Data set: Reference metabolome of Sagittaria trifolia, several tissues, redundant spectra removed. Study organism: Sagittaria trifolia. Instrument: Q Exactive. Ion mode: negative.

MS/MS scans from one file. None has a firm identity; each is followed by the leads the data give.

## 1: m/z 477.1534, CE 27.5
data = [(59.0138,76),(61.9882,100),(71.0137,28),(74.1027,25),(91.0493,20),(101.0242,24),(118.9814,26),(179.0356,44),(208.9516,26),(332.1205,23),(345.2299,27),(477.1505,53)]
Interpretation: Low-mass fragments fit 101.0242 C4H5O3-, 71.0137 C3H3O2-, 59.0138 C2H3O2-.

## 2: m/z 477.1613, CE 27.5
data = [(59.0138,78,"C2H3O2-"),(71.0138,79,"C3H3O2-"),(85.0295,7,"C4H5O2-"),(89.0244,87,"C3H5O3-"),(97.0294,12,"C5H5O2-"),(101.0244,19,"C4H5O3-"),(113.0246,17,"C5H5O3-"),(123.0453,84,"C7H7O2-"),(125.0243,33,"C6H5O3-"),(131.0350,19,"C5H7O4-"),(149.0455,43,"C5H9O5-"),(191.0559,10,"C7H11O6-"),(293.0878,100,"C11H17O9-"),(294.0918,8),(373.1281,6)]
Interpretation: [M-H]- of C20H30O13; probably Kelampayoside A, COc1cc(OC2OC(COC3OCC(O)(CO)C3O)C(O)C(O)C2O)cc(OC)c1OC or a near isomer. (p = 0.82)

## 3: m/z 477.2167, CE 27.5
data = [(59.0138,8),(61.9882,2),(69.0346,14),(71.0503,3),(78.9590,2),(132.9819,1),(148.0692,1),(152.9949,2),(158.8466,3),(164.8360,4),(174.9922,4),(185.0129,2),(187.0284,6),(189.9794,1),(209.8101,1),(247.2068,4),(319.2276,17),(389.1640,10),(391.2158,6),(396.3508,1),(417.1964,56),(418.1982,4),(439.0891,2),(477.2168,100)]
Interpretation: Tentative formulas, best first: C25H34ClN2O5- (score 0.11, explains 83%). Precursor loses C2H4O2 to 417.1964, C3H2O3 to 391.2158. Low-mass fragments fit 69.0346 C4H5O-, 59.0138 C2H3O2-.
